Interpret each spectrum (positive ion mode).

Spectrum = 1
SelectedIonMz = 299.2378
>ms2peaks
  (281.2271) 100 "C21H29+ (loss of H2O)"
  (163.0755) 93
  (105.0336) 92 "C7H5O+ (loss of C14H26)"
  (147.1169) 81 "C11H15+ (loss of C10H16O)"
  (161.1324) 70 "C12H17+ (loss of C9H14O)"
  (145.1015) 67 "C11H13+ (loss of C10H18O)"
  (159.1178) 63 "C12H15+ (loss of C9H16O)"
  (299.2390) 57 "C21H31O+ (precursor)"
  (255.2117) 46 "C19H27+ (loss of C2H4O)"
  (131.0858) 42 "C10H11+ (loss of C11H20O)"
  (173.1326) 39 "C13H17+ (loss of C8H14O)"
  (105.0707) 37 "C8H9+ (loss of C13H22O)"
  (257.2270) 34 "C19H29+ (loss of C2H2O)"
  (133.1011) 33 "C10H13+ (loss of C11H18O)"
  (241.1957) 32 "C18H25+ (loss of C3H6O)"
  (171.1180) 31 "C13H15+ (loss of C8H16O)"
  (149.1322) 31 "C11H17+ (loss of C10H14O)"
  (109.1024) 31 "C8H13+ (loss of C13H18O)"
  (175.1491) 30 "C13H19+ (loss of C8H12O)"
  (185.1336) 29 "C14H17+ (loss of C7H14O)"
  (199.1494) 29 "C15H19+ (loss of C6H12O)"
  (119.0862) 28 "C9H11+ (loss of C12H20O)"
  (187.1476) 27 "C14H19+ (loss of C7H12O)"
  (244.1807) 27
  (107.0864) 26 "C8H11+ (loss of C13H20O)"
  (135.1173) 25 "C10H15+ (loss of C11H16O)"
  (121.1010) 23 "C9H13+ (loss of C12H18O)"
  (189.1285) 22 "C13H17O+ (loss of C8H14)"
  (95.0872) 22 "C7H11+"
  (225.1646) 21 "C17H21+ (loss of C4H10O)"
  (215.1807) 20 "C16H23+ (loss of C5H8O)"
  (143.0869) 19 "C11H11+ (loss of C10H20O)"
  (93.0704) 18 "C7H9+"
  (157.1015) 18 "C12H13+ (loss of C9H18O)"
  (123.1163) 17 "C9H15+ (loss of C12H16O)"
  (253.1976) 17 "C19H25+ (loss of C2H6O)"
Result: Best ion formula, uncertain: C21H31O+. A better scan would help confirm this. RT = 4.6 min.
Candidates, with the chance of each: CC(=O)C1(O)CCC2C3CCC4CC(O)CCC4(C)C3CCC21C as [M+H-2H2O]+, p=14%; 5beta-pregnan-3,20-dione, CC(=O)C1CCC2C3CCC4CC(=O)CCC4(C)C3CCC12C as [M+H-H2O]+, p=13%; CC(=O)C1(O)CCC2C3CCC4CCC=CC4(C)C3CCC21C as [M+H-H2O]+, p=6%; not listed, p=67%

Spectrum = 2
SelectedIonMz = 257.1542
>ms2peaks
  (105.0342) 100 "C7H5O+ (loss of C10H16O)"
  (162.1128) 49
  (163.0754) 44 "C10H11O2+ (loss of C7H10)"
  (85.0298) 42 "C4H5O2+ (loss of C13H16)"
  (105.0702) 32 "C8H9+ (loss of C9H12O2)"
  (144.1024) 21
  (215.0230) 18
  (119.0858) 13 "C9H11+ (loss of C8H10O2)"
  (197.0124) 12
  (91.0540) 11 "C7H7+ (loss of C10H14O2)"
  (107.0503) 10 "C7H7O+ (loss of C10H14O)"
  (79.0552) 8 "C6H7+ (loss of C11H14O2)"
  (165.0895) 8
  (133.0660) 7 "C9H9O+ (loss of C8H12O)"
  (86.0974) 7
  (103.0401) 6
  (147.0813) 6 "C10H11O+ (loss of C7H10O)"
  (93.0708) 6 "C7H9+ (loss of C10H12O2)"
  (107.0857) 6 "C8H11+ (loss of C9H10O2)"
  (95.0501) 6 "C6H7O+ (loss of C11H14O)"
  (164.0799) 5
  (133.0999) 5 "C10H13+ (loss of C7H8O2)"
  (147.1182) 5 "C11H15+ (loss of C6H6O2)"
  (81.0720) 5 "C6H9+ (loss of C11H12O2)"
  (106.0361) 5
  (179.0016) 5
  (131.0864) 5 "C10H11+ (loss of C7H10O2)"
  (109.1017) 5 "C8H13+ (loss of C9H8O2)"
  (95.0861) 4 "C7H11+ (loss of C10H10O2)"
  (106.0738) 4
  (77.0396) 4
  (160.9923) 4
  (84.0797) 3
  (163.1163) 3
  (121.1027) 3
  (121.0661) 3
Result: Best ion formula, uncertain: C17H21O2+. A better scan would help confirm this. RT = 4.7 min

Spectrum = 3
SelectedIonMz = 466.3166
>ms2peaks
  (412.2849) 100 "C26H38NO3+ (loss of 3 H2O)"
  (337.2528) 79 "C24H33O+ (loss of C2H11NO5)"
  (319.2419) 37 "C24H31+ (loss of C2H13NO6)"
  (413.2887) 32
  (158.0808) 29 "C7H12NO3+ (*C(C)CCC(=O)NCC(=O)O)"
  (227.1432) 27 "C16H19O+"
  (209.1328) 26 "C16H17+"
  (199.1480) 23 "C15H19+"
  (213.1642) 23 "C16H21+"
  (201.1641) 23 "C15H21+"
  (338.2557) 22
  (159.1176) 21 "C12H15+"
  (126.0218) 18
  (215.1789) 18 "C16H23+"
  (161.1322) 16 "C12H17+"
  (227.1788) 16 "C17H23+"
  (464.2829) 15
  (147.1166) 13 "C11H15+"
  (145.1012) 13 "C11H13+"
  (133.1013) 11 "C10H13+"
  (211.1471) 11 "C16H19+"
  (229.1576) 11 "C16H21O+"
  (371.2578) 10 "C24H35O3+ (loss of C2H9NO3)"
  (135.1166) 10 "C10H15+"
  (121.1013) 10 "C9H13+"
  (339.2664) 9 "C24H35O+ (loss of C2H9NO5)"
  (185.1325) 9 "C14H17+"
  (175.1487) 9 "C13H19+"
  (225.1627) 9 "C17H21+"
  (189.1639) 9 "C14H21+"
  (320.2449) 9
  (430.2952) 9 "C26H40NO4+ (loss of 2 H2O)"
  (157.1016) 9 "C12H13+"
  (173.1325) 9 "C13H17+"
  (107.0851) 9 "C8H11+"
  (295.2423) 9
Result: [M+H]+ of C26H43NO6, probably glycocholic acid, CC(CCC(=O)NCC(=O)O)C1CCC2C3C(O)CC4CC(O)CCC4(C)C3CC(O)C12C. RT = 4.8 min.
Candidates for C26H43NO6 [M+H]+, with the chance of each: glycocholic acid, CC(CCC(=O)NCC(=O)O)C1CCC2C3C(O)CC4CC(O)CCC4(C)C3CC(O)C12C, p=87%; not listed, p=13%

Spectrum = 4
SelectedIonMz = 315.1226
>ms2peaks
  (149.0602) 100 "C9H9O2+ (loss of C9H10O3)"
  (105.0338) 39 "C7H5O+"
  (150.0633) 11
  (106.0377) 3
  (85.0282) 3
  (173.1161) 2
  (109.1022) 2
Result: [M+H]+ of C18H18O5; best candidate, uncertain: Diethylene glycol dibenzoate, O=C(OCCOCCOC(=O)c1ccccc1)c1ccccc1. A better scan would help confirm this. RT = 4.7 min.
Candidates for C18H18O5 [M+H]+, with the chance of each: Diethylene glycol dibenzoate, O=C(OCCOCCOC(=O)c1ccccc1)c1ccccc1, p=60%; not listed, p=40%

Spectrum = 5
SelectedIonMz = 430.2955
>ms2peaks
  (149.0599) 100 "C9H9O2+"
  (430.2927) 35 "C26H40NO4+ (precursor)"
  (235.1325) 33 "C14H19O3+ (loss of C12H21NO)"
  (245.1369) 22
  (227.1298) 21 "C12H19O4+"
  (337.2536) 20 "C24H33O+ (loss of C2H7NO3)"
  (175.1125) 16 "C12H15O+"
  (125.0963) 14 "C8H13O+"
  (105.0336) 14 "C7H5O+"
  (412.2851) 14 "C26H38NO3+ (loss of H2O)"
  (150.0629) 13
  (189.1109) 12 "C9H17O4+"
  (133.1012) 10 "C10H13+"
  (213.1647) 8 "C16H21+"
  (158.0817) 8 "C7H12NO3+"
  (159.1163) 8 "C12H15+"
  (131.0857) 7 "C10H11+"
  (157.0999) 7 "C12H13+"
  (199.1493) 7 "C15H19+"
  (145.1006) 7 "C11H13+"
  (227.1799) 7 "C17H23+"
  (319.2395) 7 "C24H31+ (loss of C2H9NO4)"
  (209.1326) 7 "C16H17+"
  (113.0606) 6 "C6H9O2+"
  (171.1065) 6
  (147.1169) 6 "C11H15+"
  (193.0861) 6 "C11H13O3+"
  (413.2901) 5
  (185.1310) 5 "C14H17+"
  (143.0843) 5 "C11H11+"
  (247.1169) 5
  (107.0858) 5 "C8H11+"
  (173.1327) 5 "C13H17+"
  (211.1489) 5 "C16H19+"
  (97.1007) 5 "C7H13+"
  (414.3048) 5
Result: [M+H-2H2O]+ of C26H43NO6; probably glycocholic acid, CC(CCC(=O)NCC(=O)O)C1CCC2C3C(O)CC4CC(O)CCC4(C)C3CC(O)C12C or a near isomer. RT = 4.8 min.
Candidates, with the chance of each: glycocholic acid, CC(CCC(=O)NCC(=O)O)C1CCC2C3C(O)CC4CC(O)CCC4(C)C3CC(O)C12C as [M+H-2H2O]+, p=33%; CC(CCC(=O)NCC(=O)O)C1CCC2C3C(O)C=C4CC(O)CCC4(C)C3CCC12C as [M+H-H2O]+, p=7%; glycohyocholic acid, CC(CCC(=O)NCC(=O)O)C1CCC2C3C(O)C(O)C4CC(O)CCC4(C)C3CCC12C as [M+H-2H2O]+, p=4%; CC(CCC(=O)NCC(=O)O)C1CCC2C3C=CC4CC(O)CCC4(C)C3CC(O)C12C as [M+H-H2O]+ (in silico), p=3%; not listed, p=53%

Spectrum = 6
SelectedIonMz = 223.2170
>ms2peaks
  (136.1124) 100 "C9H14N+ (loss of C5H13N)"
  (206.1908) 81 "C14H24N+ (loss of NH3)"
  (150.1277) 49 "C10H16N+ (loss of C4H11N)"
  (86.0975) 38 "C5H12N+ (loss of C9H15N)"
  (223.2178) 30 "C14H27N2+ (precursor)"
  (134.0970) 19
  (138.1287) 18 "C9H16N+ (loss of C5H11N)"
  (148.1115) 18
  (94.0653) 14 "C6H8N+ (loss of C8H19N)"
  (80.0500) 12 "C5H6N+ (loss of C9H21N)"
  (120.0814) 11 "C8H10N+ (loss of C6H17N)"
  (207.1936) 10
  (166.1466) 10
  (93.0575) 9
  (135.1028) 8
  (137.1156) 7
  (108.0807) 6 "C7H10N+ (loss of C7H17N)"
  (140.1428) 6 "C9H18N+ (loss of C5H9N)"
  (152.1441) 6 "C10H18N+ (loss of C4H9N)"
  (149.1191) 4
  (91.0568) 4
  (84.0818) 4 "C5H10N+ (loss of C9H17N)"
  (151.1299) 4
  (109.0788) 4
  (149.0226) 4
  (107.0745) 4
  (121.0847) 3
  (154.1597) 3
  (178.1596) 3
  (163.1371) 3
  (106.0656) 3
  (179.1570) 2
  (153.1440) 2
  (69.0699) 2
  (95.0732) 2
  (133.1002) 2
Result: Ion C14H27N2+, likely [M+H]+ of C14H26N2; structure open. A better scan would help confirm this. RT = 4.7 min

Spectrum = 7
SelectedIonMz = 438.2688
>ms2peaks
  (281.2272) 100
  (299.1393) 30
  (282.2302) 24
  (435.2752) 18
  (213.1635) 18 "C16H21+"
  (435.2345) 17
  (420.2585) 17 "C24H38NO3S+ (loss of H2O)"
  (187.1484) 17 "C14H19+"
  (159.1172) 16 "C12H15+"
  (145.1019) 16 "C11H13+"
  (402.2468) 14 "C24H36NO2S+ (loss of 2 H2O)"
  (157.1029) 13 "C12H13+"
  (131.0851) 13 "C10H11+"
  (185.1320) 13 "C14H17+"
  (401.3047) 12
  (199.1486) 11 "C15H19+"
  (171.1149) 11
  (121.1008) 11 "C9H13+"
  (225.1637) 11 "C17H21+"
  (436.2787) 11
  (173.1319) 11 "C13H17+"
  (201.1660) 11
  (133.1018) 10 "C10H13+"
  (239.1819) 10
  (147.1158) 10 "C11H15+"
  (255.2109) 10 "C19H27+ (loss of C5H13NO4S)"
  (149.1326) 9 "C11H17+"
  (109.1027) 9 "C8H13+"
  (143.0857) 7 "C11H11+"
  (119.0860) 7 "C9H11+"
  (402.3097) 7
  (107.0835) 7
  (105.0705) 7 "C8H9+"
  (161.1343) 7 "C12H17+"
  (197.1341) 6
  (300.1419) 6
Result: Ion C24H40NO4S+, likely [M+H]+ of C24H39NO4S; structure open. RT = 4.7 min

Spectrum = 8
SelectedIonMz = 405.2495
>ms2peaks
  (125.0965) 100 "C8H13O+"
  (189.1126) 66 "C9H17O4+"
  (245.1389) 59 "C12H21O5+ (loss of C8H16O3)"
  (217.1435) 48 "C11H21O4+ (loss of C9H16O4)"
  (171.1016) 48 "C9H15O3+"
  (97.1023) 40 "C7H13+"
  (227.1288) 40 "C12H19O4+ (loss of C8H18O4)"
  (387.2370) 38 "C20H35O7+ (loss of H2O)"
  (107.0861) 20 "C8H11+"
  (153.0905) 17 "C9H13O2+"
  (143.1066) 15 "C8H15O2+"
  (369.2315) 15 "C20H33O6+ (loss of 2 H2O)"
  (83.0857) 13 "C6H11+"
  (81.0719) 11 "C6H9+"
  (403.2614) 10
  (246.1407) 10
  (388.2426) 10
  (335.2385) 9
  (135.0786) 9
  (79.0551) 8 "C6H7+"
  (126.0993) 8
  (190.1169) 7
  (149.0618) 7 "C9H9O2+"
  (228.1345) 6
  (199.1349) 6 "C11H19O3+"
  (317.2246) 5
  (135.1180) 5 "C10H15+"
  (277.1811) 5 "C17H25O3+ (loss of C3H12O5)"
  (295.1944) 5 "C17H27O4+ (loss of C3H10O4)"
  (402.2780) 4
  (109.1018) 4 "C8H13+"
  (105.0365) 4
  (98.1072) 4
  (133.1013) 4
  (147.1178) 4
  (131.0833) 4
Result: Best ion formula, uncertain: C20H37O8+. RT = 4.7 min

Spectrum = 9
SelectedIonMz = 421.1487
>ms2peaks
  (421.1475) 100 "C19H26NaO9+ (precursor)"
  (419.2598) 7
  (149.0615) 6 "C9H9O2+"
  (180.9873) 5
  (137.0978) 5 "C9H13O+"
  (163.0726) 4 "C8H12NaO2+"
  (418.2973) 4
  (147.1196) 4
  (133.1019) 3 "C10H13+"
  (123.0816) 3 "C8H11O+"
  (105.0714) 3 "C8H9+"
  (152.9961) 3
  (216.1431) 3
  (134.0932) 3
  (418.2591) 3
  (305.1008) 3
  (120.0833) 3
  (163.1117) 3
  (335.2646) 3
  (275.1765) 2
  (159.1176) 2 "C12H15+"
  (205.1176) 2
  (227.1353) 2
  (234.1434) 2
Result: Best ion formula, uncertain: C19H26NaO9+. A better scan would help confirm this. RT = 4.5 min

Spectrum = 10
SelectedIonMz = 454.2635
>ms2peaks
  (253.1964) 100
  (279.2110) 65 "C21H27+ (loss of C3H13NO5S)"
  (297.2210) 39 "C21H29O+ (loss of C3H11NO4S)"
  (159.1183) 24 "C12H15+"
  (145.1024) 20 "C11H13+"
  (211.1489) 19 "C16H19+"
  (186.0588) 17 "C8H12NO2S+"
  (147.1173) 17 "C11H15+"
  (197.1339) 15 "C15H17+"
  (254.1998) 14
  (451.2738) 13
  (213.1631) 13 "C16H21+"
  (171.1192) 12
  (280.2147) 12
  (298.2258) 11
  (157.1019) 11 "C12H13+"
  (237.1672) 11
  (400.2328) 10 "C24H34NO2S+ (loss of 3 H2O)"
  (133.1023) 10 "C10H13+"
  (451.3174) 10
  (452.2704) 10
  (223.1500) 10
  (311.1820) 10 "C21H27S+ (loss of C3H13NO5)"
  (131.0861) 10 "C10H11+"
  (93.0708) 10 "C7H9+"
  (169.1055) 9 "C10H17S+"
  (418.2428) 9 "C24H36NO3S+ (loss of 2 H2O)"
  (163.0746) 9 "C10H11O2+"
  (135.1188) 9 "C10H15+"
  (335.1812) 9 "C23H27S+ (loss of CH13NO5)"
  (452.3157) 8
  (185.1343) 8
  (195.1191) 8
  (435.3177) 8
  (183.1199) 8 "C11H19S+"
  (436.2492) 8 "C24H38NO4S+ (loss of H2O)"
Result: Best ion formula, uncertain: C24H40NO5S+. A better scan would help confirm this. RT = 4.6 min

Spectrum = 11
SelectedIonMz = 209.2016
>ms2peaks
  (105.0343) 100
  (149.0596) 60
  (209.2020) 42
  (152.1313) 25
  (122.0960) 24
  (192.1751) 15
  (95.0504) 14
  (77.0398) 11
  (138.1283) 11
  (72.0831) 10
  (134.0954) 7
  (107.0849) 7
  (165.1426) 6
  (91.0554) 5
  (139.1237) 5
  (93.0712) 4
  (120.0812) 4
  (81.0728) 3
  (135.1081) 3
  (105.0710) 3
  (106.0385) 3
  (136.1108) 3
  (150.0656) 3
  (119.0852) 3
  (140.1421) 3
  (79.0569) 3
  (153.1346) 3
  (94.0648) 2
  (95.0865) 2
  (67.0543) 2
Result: The ion is C13H25N2+. A better scan would help confirm this. Much of the strong signal is not assigned to this ion. RT = 4.5 min

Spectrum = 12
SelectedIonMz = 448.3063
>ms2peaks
  (337.2541) 100 "C24H33O+ (loss of C2H9NO4)"
  (412.2853) 93 "C26H38NO3+ (loss of 2 H2O)"
  (319.2419) 55 "C24H31+ (loss of C2H11NO5)"
  (158.0816) 36 "C7H12NO3+"
  (209.1330) 35 "C16H17+"
  (159.1177) 31 "C12H15+"
  (227.1419) 30 "C16H19O+"
  (338.2562) 28
  (199.1470) 25 "C15H19+"
  (211.1470) 25 "C16H19+"
  (213.1637) 24 "C16H21+"
  (161.1327) 23 "C12H17+"
  (355.2641) 22 "C24H35O2+ (loss of C2H7NO3)"
  (413.2908) 21
  (173.1327) 20 "C13H17+"
  (157.1009) 19 "C12H13+"
  (171.1165) 18 "C13H15+"
  (145.0999) 18 "C11H13+"
  (430.2968) 17 "C26H40NO4+ (loss of H2O)"
  (133.1005) 15 "C10H13+"
  (185.1334) 15 "C14H17+"
  (210.1367) 15
  (225.1644) 15 "C17H21+"
  (107.0859) 14 "C8H11+"
  (229.1564) 14
  (241.1967) 14 "C18H25+"
  (183.1158) 14 "C14H15+"
  (227.1791) 14 "C17H23+"
  (429.2963) 14
  (121.1007) 13 "C9H13+"
  (147.1174) 13 "C11H15+"
  (295.2072) 13
  (267.1759) 12
  (253.1938) 12 "C19H25+ (loss of C7H17NO5)"
  (131.0864) 12 "C10H11+"
  (174.0998) 12
Result: [M+H-H2O]+ of C26H43NO6; best candidate, uncertain: glycocholic acid, CC(CCC(=O)NCC(=O)O)C1CCC2C3C(O)CC4CC(O)CCC4(C)C3CC(O)C12C. RT = 4.8 min.
Candidates for C26H43NO6 [M+H-H2O]+, with the chance of each: glycocholic acid, CC(CCC(=O)NCC(=O)O)C1CCC2C3C(O)CC4CC(O)CCC4(C)C3CC(O)C12C, p=54%; CC(CCC(=O)NCC(=O)O)C1CCC2C3(O)CCC4CC(O)CCC4(C)C3CC(O)C12C, p=3%; not listed, p=43%

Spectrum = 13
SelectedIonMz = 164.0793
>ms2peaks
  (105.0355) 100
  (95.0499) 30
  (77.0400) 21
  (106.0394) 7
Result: The ion is C10H11O2+. What was isolated is the M+1 isotope of that ion. RT = 4.5 min

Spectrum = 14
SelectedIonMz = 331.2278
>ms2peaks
  (149.0601) 100 "C9H9O2+ (loss of C12H22O)"
  (109.0649) 46 "C7H9O+"
  (97.0655) 40 "C6H9O+"
  (105.0342) 26 "C7H5O+"
  (331.2261) 21
  (147.1168) 11 "C11H15+ (loss of C10H16O3)"
  (150.0631) 11
  (271.2079) 9 "C19H27O+ (loss of C2H4O2)"
  (171.1182) 8 "C13H15+ (loss of C8H16O3)"
  (123.0820) 8 "C8H11O+"
  (159.1161) 7 "C12H15+ (loss of C9H16O3)"
  (133.1005) 7 "C10H13+ (loss of C11H18O3)"
  (177.1272) 6 "C12H17O+ (loss of C9H14O2)"
  (329.2215) 6
  (145.1013) 6 "C11H13+ (loss of C10H18O3)"
  (253.1971) 6 "C19H25+ (loss of C2H6O3)"
  (313.2163) 6 "C21H29O2+ (loss of H2O)"
  (119.0863) 5 "C9H11+"
  (163.1115) 5 "C11H15O+ (loss of C10H16O2)"
  (105.0706) 5 "C8H9+"
  (161.1326) 5 "C12H17+ (loss of C9H14O3)"
  (95.0866) 5 "C7H11+"
  (135.0810) 4 "C9H11O+ (loss of C12H20O2)"
  (98.0697) 4
  (173.1306) 4
  (79.0551) 4
  (81.0706) 4
  (157.1018) 4
  (175.1467) 4
  (199.1483) 4
  (295.2083) 4
  (183.1163) 3
  (143.0849) 3
  (229.1578) 3
  (109.1024) 3
  (121.1016) 3
Result: Tentatively hydroxyprogesterone, CC(=O)C1(O)CCC2C3CCC4=CC(=O)CCC4(C)C3CCC21C or a related isomer (C21H30O3, [M+H]+). RT = 4.7 min.
Candidates for C21H30O3 [M+H]+, with the chance of each: hydroxyprogesterone, CC(=O)C1(O)CCC2C3CCC4=CC(=O)CCC4(C)C3CCC21C, p=15%; 16alpha-hydroxyprogesterone, CC(=O)C1C(O)CC2C3CCC4=CC(=O)CCC4(C)C3CCC21C, p=15%; CC(=O)C1CCC2(O)C3CCC4=CC(=O)CCC4(C)C3CCC12C, p=5%; 15beta-Hydroxyprogesterone, CC(=O)C1CC(O)C2C3CCC4=CC(=O)CCC4(C)C3CCC12C, p=5%; 12b-hydroxy-pregn-4-en-3,20-dione, CC(=O)C1CCC2C3CCC4=CC(=O)CCC4(C)C3CC(O)C12C, p=4%; not listed, p=56%

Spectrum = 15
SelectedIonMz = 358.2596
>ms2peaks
  (137.1328) 100 "C10H17+"
  (358.2595) 87 "C19H36NO5+ (precursor)"
  (95.0862) 85 "C7H11+"
  (155.1435) 53 "C10H19O+"
  (81.0713) 41 "C6H9+"
  (144.1025) 21 "C7H14NO2+"
  (163.0757) 11 "C10H11O2+ (loss of C9H25NO3)"
  (85.0291) 9 "C4H5O2+"
  (105.0349) 9 "C7H5O+"
  (138.1355) 8
  (145.0507) 7 "C6H9O4+"
  (299.1843) 7 "C16H27O5+ (loss of C3H9N)"
  (96.0902) 6
  (156.1460) 5
  (67.0560) 4
  (82.0744) 3
  (83.0865) 3
  (109.1009) 3
  (161.1319) 2
  (69.0719) 2
  (129.0805) 2
  (107.0858) 2
Result: Ion C19H36NO5+, likely [M+H]+ of C19H35NO5; structure open. RT = 4.7 min

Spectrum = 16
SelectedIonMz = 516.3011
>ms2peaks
  (462.2697) 100 "C26H40NO4S+ (loss of 3 H2O)"
  (337.2544) 82
  (126.0220) 66 "C2H8NO3S+"
  (480.2812) 42 "C26H42NO5S+ (loss of 2 H2O)"
  (463.2686) 37 "C23H43O7S+ (loss of C3H3N)"
  (208.0631) 37
  (254.2017) 37
  (255.2096) 36 "C19H27+"
  (157.1025) 35 "C12H13+"
  (145.1014) 34 "C11H13+"
  (159.1163) 33 "C12H15+"
  (213.1642) 30 "C16H21+"
  (295.2431) 29 "C19H35S+"
  (253.1966) 29
  (133.1010) 28 "C10H13+"
  (199.1477) 27 "C15H19+"
  (211.1458) 20
  (239.1770) 20
  (351.1608) 19
  (161.1321) 18 "C12H17+"
  (338.2548) 18
  (147.1171) 17 "C11H15+"
  (135.1158) 16 "C10H15+"
  (185.1340) 16 "C14H17+"
  (395.2942) 16
  (121.1003) 16 "C9H13+"
  (481.2812) 16
  (197.1315) 16 "C15H17+"
  (201.1645) 15 "C15H21+"
  (274.1119) 15 "C12H20NO4S+"
  (241.1953) 15 "C18H25+"
  (227.1439) 15 "C16H19O+"
  (396.2950) 14
  (397.2989) 14 "C23H41O5+ (loss of C3H5NO2S)"
  (464.2774) 14
  (171.1178) 14 "C13H15+"
Result: Ion C26H46NO7S+, likely [M+H]+ of C26H45NO7S; structure open. RT = 4.5 min.
Candidates for C26H45NO7S [M+H]+, with the chance of each: CC(C(O)CC(=O)NCCS(=O)(=O)O)C1CCC2C3C(O)CC4CC(O)CCC4(C)C3CCC12C (in silico), p=8%; CC(CCC(=O)NCCS(=O)(=O)O)C1CCC2C3C(O)CC4(O)CC(O)CCC4(C)C3CCC12C, p=5%; not listed, p=87%

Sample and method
Organism: Homo sapiens
Instrument: maXis
Preparation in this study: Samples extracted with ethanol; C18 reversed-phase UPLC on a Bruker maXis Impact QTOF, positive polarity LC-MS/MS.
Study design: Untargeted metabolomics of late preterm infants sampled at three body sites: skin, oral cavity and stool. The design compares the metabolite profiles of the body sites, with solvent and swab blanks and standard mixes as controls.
Material: feces
Clinical group: healthy late preterm infant
Method: C18 RP-UPLC maXis Impact positive mode
